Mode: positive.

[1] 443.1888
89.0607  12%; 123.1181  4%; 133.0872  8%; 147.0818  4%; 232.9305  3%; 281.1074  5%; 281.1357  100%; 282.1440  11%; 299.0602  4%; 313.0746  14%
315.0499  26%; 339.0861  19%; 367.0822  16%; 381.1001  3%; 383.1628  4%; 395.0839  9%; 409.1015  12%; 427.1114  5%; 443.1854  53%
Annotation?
Losses from the precursor: C6H10O5 to 281.1357. Small ions: 89.0607 C4H9O2+. No confident formula. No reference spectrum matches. tR 3.0 min.

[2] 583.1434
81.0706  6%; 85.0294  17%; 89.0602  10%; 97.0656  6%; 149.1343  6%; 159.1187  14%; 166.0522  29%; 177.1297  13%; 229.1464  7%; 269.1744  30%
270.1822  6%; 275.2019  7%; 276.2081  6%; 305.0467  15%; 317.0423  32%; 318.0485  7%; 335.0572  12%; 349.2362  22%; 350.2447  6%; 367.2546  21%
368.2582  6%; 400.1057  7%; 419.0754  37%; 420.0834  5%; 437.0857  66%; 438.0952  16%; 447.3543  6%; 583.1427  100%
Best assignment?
Likely formula C27H28O13 ([M+Na]+, ion C27H28NaO13+). tR 3.0 min.
Peak assignments: 81.0706 C6H9+; 85.0294 C4H5O2+; 89.0602 C4H9O2+; 97.0656 C6H9O+; 317.0423 C17H10NaO5+; 419.0754 C21H16NaO8+ (loss of C6H12O5); 437.0857 C21H18NaO9+ (loss of C6H10O4); 583.1427 precursor
Possible structures for C27H28O13 [M+Na]+ (probability): Apimaysin, CC1OC(c2c(O)cc3oc(-c4ccc(O)cc4)cc(=O)c3c2O)C(OC2OC(C)C(O)C(O)C2O)C(O)C1=O, p=7%; CC1OC(c2c(O)cc(O)c3c(=O)cc(-c4ccc(O)cc4)oc23)C(OC2OC(C)C(O)C(O)C2O)C(O)C1=O (in silico), p=3%; not listed, p=90%

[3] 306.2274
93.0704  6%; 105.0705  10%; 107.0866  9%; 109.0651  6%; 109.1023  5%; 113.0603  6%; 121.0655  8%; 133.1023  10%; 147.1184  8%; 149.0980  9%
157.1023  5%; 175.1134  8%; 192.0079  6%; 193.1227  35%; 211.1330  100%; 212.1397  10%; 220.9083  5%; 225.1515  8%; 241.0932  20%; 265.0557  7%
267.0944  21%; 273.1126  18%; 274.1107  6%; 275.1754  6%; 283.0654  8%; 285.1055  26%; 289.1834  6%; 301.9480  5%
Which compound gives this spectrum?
Tentative composition C15H32NO5+. The call may need more than this one scan. tR 3.1 min.
Peak assignments: 93.0704 C7H9+; 105.0705 C8H9+; 107.0866 C8H11+ (loss of C7H21NO5); 109.0651 C7H9O+ (loss of C8H23NO4); 113.0603 C6H9O2+ (loss of C9H23NO3); 121.0655 C8H9O+ (loss of C7H23NO4); 133.1023 C10H13+ (loss of C5H19NO5); 157.1023 C12H13+ (loss of C3H19NO5); 193.1227 C12H17O2+ (loss of C3H15NO3); 211.1330 C12H19O3+ (loss of C3H13NO2)

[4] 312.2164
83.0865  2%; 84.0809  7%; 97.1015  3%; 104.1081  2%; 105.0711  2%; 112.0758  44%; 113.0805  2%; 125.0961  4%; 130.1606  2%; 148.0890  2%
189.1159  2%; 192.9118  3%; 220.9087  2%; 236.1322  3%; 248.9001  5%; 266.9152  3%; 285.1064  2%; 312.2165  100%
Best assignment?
Tentative composition C17H30NO4+. This scan alone may not settle the call. tR 2.9 min.
Peak assignments: 83.0865 C6H11+; 84.0809 C5H10N+; 97.1015 C7H13+; 104.1081 C5H14NO+; 112.0758 C6H10NO+; 125.0961 C8H13O+ (loss of C9H17NO3); 312.2165 precursor

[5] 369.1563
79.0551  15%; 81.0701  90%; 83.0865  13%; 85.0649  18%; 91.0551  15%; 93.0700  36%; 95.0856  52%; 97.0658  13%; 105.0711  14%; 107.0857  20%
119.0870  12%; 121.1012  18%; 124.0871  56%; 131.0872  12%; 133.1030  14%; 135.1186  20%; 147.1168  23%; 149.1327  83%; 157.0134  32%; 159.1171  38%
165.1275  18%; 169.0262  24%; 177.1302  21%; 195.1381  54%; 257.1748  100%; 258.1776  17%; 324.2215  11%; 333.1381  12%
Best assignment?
Tentative formulas, best first: C19H21N4O4+ (score 0.53, explains 84%). Top candidate: [M+H]+ of C19H20N4O4. Assuming C19H21N4O4+: main product ions: 165.1275 C11H17O+, 159.1171 C12H15+, 149.1327 C11H17+, 147.1168 C11H15+, 124.0871 C6H10N3+, 107.0857 C8H11+, 97.0658 C6H9O+, 95.0856 C7H11+, 93.0700 C7H9+, 91.0551 C7H7+, 85.0649 C5H9O+, 83.0865 C6H11+, 81.0701 C6H9+, 79.0551 C6H7+. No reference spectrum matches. tR 3.1 min.

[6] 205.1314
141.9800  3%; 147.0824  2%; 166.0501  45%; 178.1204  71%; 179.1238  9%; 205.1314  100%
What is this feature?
Tentative composition C10H18N2NaO+. tR 2.9 min.
Peak assignments: 178.1204 C9H17NNaO+ (loss of HCN); 205.1314 precursor

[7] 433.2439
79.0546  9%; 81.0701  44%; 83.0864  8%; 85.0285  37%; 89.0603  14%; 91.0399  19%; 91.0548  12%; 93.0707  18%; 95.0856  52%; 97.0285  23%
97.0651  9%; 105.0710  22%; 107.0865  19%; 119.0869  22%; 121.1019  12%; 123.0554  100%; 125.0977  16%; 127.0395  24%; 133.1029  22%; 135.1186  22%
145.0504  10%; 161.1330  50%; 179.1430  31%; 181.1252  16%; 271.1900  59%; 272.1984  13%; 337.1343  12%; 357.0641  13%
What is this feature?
Ion formula C21H37O9+; adduct and structure open. This ion alone may not settle the call. tR 3.1 min.
Peak assignments: 79.0546 C6H7+; 81.0701 C6H9+; 83.0864 C6H11+; 85.0285 C4H5O2+; 89.0603 C4H9O2+; 91.0399 C3H7O3+; 91.0548 C7H7+; 93.0707 C7H9+; 95.0856 C7H11+; 97.0285 C5H5O2+; 97.0651 C6H9O+; 107.0865 C8H11+; 127.0395 C6H7O3+; 145.0504 C6H9O4+; 161.1330 C12H17+; 179.1430 C12H19O+; 271.1900 C15H27O4+ (loss of C6H10O5)

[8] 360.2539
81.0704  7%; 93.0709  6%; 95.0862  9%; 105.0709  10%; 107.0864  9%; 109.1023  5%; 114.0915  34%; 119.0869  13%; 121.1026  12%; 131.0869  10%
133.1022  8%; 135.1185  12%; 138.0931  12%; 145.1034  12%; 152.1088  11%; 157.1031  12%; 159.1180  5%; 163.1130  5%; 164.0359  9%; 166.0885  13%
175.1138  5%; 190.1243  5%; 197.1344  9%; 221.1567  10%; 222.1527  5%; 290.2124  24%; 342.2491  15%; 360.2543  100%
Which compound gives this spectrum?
Tentative composition C22H34NO3+. tR 3.0 min.

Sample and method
Organism: Zea mays
Instrument: Q-Exactive
Preparation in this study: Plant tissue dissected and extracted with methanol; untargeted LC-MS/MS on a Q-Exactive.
Treatment: untreated control
Extract: methanol
Material: corn plant tissue
Study: Corn-Bacillus Interaction V
Tags: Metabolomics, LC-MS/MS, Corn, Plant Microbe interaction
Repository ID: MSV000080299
